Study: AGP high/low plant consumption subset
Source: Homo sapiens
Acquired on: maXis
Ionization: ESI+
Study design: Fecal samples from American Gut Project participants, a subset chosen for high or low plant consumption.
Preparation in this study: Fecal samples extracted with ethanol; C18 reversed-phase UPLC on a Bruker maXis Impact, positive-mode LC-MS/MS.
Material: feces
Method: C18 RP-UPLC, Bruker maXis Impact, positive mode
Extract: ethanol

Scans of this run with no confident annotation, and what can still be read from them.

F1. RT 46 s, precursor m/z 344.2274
m/z 87.0457,78;89.0591,1000 C4H9O2+;90.0612,120;94.0632,55;133.0844,909 C6H13O3+;133.1286,53;134.0904,196;156.0648,59 C7H10NO3+;160.0990,55;162.0820,70;177.0822,69;177.1112,509 C8H17O4+;178.1128,55;179.1193,53;181.0463,63;182.0739,53;195.1243,57;204.0681,50;209.0914,88;222.1358,51;228.0099,97;235.0874,74;242.1637,63;274.8525,50;282.9955,50;283.1688,55;284.1674,53 C11H26NO7+ (loss of C3H8O);292.0850,80;299.1650,50;315.1273,61;317.2017,63;327.2031,861;328.2020,354;332.1311,65;342.1477,124;344.2251,107 C14H34NO8+ precursor
Result: C14H30O8, seen as [M+NH4]+; assigned to heptaethylene glycol, OCCOCCOCCOCCOCCOCCOCCO. A better scan would help confirm this. (p = 0.91).
Candidates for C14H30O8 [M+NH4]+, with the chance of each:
- heptaethylene glycol, OCCOCCOCCOCCOCCOCCOCCO (91%)
- not listed (9%)

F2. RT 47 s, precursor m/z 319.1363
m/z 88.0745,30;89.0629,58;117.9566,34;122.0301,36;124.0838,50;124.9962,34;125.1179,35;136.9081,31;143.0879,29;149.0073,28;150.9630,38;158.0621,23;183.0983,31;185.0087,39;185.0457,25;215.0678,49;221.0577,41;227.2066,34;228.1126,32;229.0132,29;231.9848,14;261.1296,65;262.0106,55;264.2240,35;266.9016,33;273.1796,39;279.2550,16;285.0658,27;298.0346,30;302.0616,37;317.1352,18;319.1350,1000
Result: Tentative composition C12H24NaO8+.

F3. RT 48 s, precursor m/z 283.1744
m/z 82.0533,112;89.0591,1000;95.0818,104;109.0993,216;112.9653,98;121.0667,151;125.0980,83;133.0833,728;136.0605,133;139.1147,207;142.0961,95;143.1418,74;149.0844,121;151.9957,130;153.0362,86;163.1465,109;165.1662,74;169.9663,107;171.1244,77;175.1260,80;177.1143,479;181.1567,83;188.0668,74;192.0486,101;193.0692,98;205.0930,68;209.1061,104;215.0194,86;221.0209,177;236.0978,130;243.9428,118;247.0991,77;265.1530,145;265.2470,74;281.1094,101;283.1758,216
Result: Tentatively Hexaethylene glycol, OCCOCCOCCOCCOCCOCCO (C12H26O7, [M+H]+). Some main peaks are unassigned, so the spectrum may be mixed.

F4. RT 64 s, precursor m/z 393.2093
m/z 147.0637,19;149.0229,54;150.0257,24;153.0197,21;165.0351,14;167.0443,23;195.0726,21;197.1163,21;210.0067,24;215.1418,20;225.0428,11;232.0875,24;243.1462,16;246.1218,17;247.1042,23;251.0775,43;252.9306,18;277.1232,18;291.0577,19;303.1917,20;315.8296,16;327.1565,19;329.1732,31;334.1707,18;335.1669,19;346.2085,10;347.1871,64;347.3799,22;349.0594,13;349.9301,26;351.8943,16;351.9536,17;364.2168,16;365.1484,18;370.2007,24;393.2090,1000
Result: Tentative composition C16H34NaO9+. This ion alone may not settle the call.

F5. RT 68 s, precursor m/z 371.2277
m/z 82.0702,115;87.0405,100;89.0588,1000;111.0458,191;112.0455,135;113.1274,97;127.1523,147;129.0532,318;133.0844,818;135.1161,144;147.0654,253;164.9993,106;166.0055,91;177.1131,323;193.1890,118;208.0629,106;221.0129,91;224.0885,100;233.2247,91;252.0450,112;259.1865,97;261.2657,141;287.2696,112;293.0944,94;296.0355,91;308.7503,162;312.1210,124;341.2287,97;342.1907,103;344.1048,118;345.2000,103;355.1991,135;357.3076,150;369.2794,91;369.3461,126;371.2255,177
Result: Tentative composition C16H35O9+.

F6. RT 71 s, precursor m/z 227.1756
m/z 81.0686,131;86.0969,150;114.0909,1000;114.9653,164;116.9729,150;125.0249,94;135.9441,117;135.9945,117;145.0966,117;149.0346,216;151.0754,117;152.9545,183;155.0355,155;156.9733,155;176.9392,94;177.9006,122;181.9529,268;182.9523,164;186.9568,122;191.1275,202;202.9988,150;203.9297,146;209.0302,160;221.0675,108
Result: Tentative composition C12H23N2O2+. Some main peaks are unassigned, so the spectrum may be mixed.

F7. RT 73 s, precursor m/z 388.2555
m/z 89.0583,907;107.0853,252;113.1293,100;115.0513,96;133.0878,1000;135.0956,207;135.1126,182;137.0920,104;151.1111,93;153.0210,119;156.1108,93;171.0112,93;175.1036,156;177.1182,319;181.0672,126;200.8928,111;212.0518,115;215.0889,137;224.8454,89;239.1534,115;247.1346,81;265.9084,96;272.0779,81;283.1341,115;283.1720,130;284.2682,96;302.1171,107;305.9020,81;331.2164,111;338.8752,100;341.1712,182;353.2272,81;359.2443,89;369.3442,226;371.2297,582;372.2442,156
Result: Tentative composition C16H38NO9+. A better scan would help confirm this.

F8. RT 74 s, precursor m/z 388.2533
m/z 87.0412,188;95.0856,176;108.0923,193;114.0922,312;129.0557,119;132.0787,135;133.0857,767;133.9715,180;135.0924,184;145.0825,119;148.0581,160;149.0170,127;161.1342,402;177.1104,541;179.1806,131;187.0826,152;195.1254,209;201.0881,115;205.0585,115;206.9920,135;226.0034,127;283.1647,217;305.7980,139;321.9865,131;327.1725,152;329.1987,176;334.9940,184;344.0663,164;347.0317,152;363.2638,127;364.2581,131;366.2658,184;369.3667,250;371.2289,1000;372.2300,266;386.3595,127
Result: Tentative composition C16H38NO9+.

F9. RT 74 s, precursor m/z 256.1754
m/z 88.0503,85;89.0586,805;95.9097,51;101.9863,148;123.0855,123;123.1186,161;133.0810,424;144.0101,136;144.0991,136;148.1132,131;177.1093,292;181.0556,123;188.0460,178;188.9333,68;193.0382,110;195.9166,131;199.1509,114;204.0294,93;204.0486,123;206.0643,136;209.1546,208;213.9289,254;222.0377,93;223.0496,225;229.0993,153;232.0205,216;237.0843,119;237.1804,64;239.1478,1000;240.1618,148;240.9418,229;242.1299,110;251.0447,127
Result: Tentative composition C10H26NO6+. Some main peaks are unassigned, so the spectrum may be mixed.

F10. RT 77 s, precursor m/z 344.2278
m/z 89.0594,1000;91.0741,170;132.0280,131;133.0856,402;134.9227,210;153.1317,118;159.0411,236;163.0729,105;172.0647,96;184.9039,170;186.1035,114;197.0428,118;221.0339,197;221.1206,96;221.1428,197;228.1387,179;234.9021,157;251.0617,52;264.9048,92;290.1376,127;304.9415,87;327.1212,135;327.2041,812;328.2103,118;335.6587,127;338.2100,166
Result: C14H30O8, seen as [M+NH4]+; assigned to heptaethylene glycol, OCCOCCOCCOCCOCCOCCOCCO.

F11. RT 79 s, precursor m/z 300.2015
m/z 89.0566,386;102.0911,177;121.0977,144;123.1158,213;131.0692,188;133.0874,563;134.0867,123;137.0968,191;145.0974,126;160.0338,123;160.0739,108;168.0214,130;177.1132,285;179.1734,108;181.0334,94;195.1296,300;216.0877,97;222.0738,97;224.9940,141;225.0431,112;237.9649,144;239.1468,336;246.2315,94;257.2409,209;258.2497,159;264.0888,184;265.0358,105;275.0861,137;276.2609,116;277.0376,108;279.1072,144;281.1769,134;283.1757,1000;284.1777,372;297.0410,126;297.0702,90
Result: Tentative composition C12H30NO7+. This ion alone may not settle the call.

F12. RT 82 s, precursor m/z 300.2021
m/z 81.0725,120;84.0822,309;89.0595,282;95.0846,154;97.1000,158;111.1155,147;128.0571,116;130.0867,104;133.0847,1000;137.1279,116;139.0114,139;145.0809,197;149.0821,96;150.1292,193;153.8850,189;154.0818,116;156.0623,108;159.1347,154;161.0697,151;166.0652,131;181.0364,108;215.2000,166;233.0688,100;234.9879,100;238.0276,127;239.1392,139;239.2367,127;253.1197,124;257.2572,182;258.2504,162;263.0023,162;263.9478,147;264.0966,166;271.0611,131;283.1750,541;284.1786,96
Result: Tentative composition C12H30NO7+. This ion alone may not settle the call.

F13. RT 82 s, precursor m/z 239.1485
m/z 89.0586,1000 C4H9O2+;90.9470,41;95.0858,69 C7H11+;107.0693,118 C4H11O3+;113.0568,39;113.0966,57;133.0860,644 C6H13O3+;150.0433,39;151.0937,83;155.9785,72;166.2050,35;170.9202,58;177.1111,55 C8H17O4+ (loss of C2H6O2);186.9216,31;195.1233,224;213.9199,43;219.0806,41;222.1092,43;227.9692,69;239.1491,509 C10H23O6+ precursor
Result: [M+H]+ of C10H22O6, probably pentaethylene glycol, OCCOCCOCCOCCOCCO. A better scan would help confirm this. (p = 0.86).
Candidates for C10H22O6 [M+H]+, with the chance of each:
- pentaethylene glycol, OCCOCCOCCOCCOCCO (86%)
- not listed (14%)

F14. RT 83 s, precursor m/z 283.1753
m/z 81.0691,123 C6H9+;85.0999,127 C6H13+;89.0600,970 C4H9O2+;90.0618,313;95.0848,127 C7H11+;111.1209,108;115.0495,116;120.0572,112 C8H8O+•;126.1000,90;133.0862,1000 C6H13O3+;134.0869,90;142.0912,82;149.1286,104;151.1482,153 C11H19+;153.1272,123 C10H17O+;170.1148,104;177.1152,179;177.8600,52;178.8264,75;178.9507,104;182.1321,104;184.0078,172;201.0406,93;210.9657,97;214.0095,67;214.0512,104;223.0520,104;225.1823,86;239.1525,149;263.2179,168;266.1797,108
Result: Tentatively Hexaethylene glycol, OCCOCCOCCOCCOCCOCCO (C12H26O7, [M+H]+). (p = 0.58).
Candidates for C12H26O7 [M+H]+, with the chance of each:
- Hexaethylene glycol, OCCOCCOCCOCCOCCOCCO (58%)
- not listed (42%)

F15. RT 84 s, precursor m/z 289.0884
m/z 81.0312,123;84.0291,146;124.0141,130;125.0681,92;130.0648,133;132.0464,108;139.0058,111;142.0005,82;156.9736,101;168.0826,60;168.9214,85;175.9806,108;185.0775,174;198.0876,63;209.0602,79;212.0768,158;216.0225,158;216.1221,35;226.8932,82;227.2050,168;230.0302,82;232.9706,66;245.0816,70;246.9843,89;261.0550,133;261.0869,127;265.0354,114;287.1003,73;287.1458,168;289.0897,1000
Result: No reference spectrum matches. No confident formula. Neutral losses: C2H4 to 261.0550.

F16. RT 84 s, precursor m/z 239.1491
m/z 89.0588,1000 C4H9O2+;97.1007,31;107.0730,60;109.0982,40;133.0857,545 C6H13O3+;134.0863,92;149.9595,32;151.0976,24;158.9522,49;165.0674,38;172.0317,30;177.1105,129 C8H17O4+ (loss of C2H6O2);178.9198,40;195.1256,44;213.1272,30;214.9206,28;215.0564,31;216.0304,35;217.1489,38;222.0918,16;223.1105,30;225.9975,33;234.0649,20;235.0043,20;237.2042,11;239.1469,206 C10H23O6+ precursor
Result: [M+H]+ of C10H22O6, probably pentaethylene glycol, OCCOCCOCCOCCOCCO. A better scan would help confirm this. (p = 0.86).
Candidates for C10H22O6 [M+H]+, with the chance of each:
- pentaethylene glycol, OCCOCCOCCOCCOCCO (86%)
- not listed (14%)
